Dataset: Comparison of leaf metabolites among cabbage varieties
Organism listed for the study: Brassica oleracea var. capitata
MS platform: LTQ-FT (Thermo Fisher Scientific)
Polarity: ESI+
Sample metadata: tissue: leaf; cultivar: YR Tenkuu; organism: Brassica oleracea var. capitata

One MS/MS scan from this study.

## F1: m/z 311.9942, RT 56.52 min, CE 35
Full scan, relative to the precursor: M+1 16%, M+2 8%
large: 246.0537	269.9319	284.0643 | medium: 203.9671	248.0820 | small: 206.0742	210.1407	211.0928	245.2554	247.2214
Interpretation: Reads as inorganic or metal-containing ion. A better scan would help confirm this.
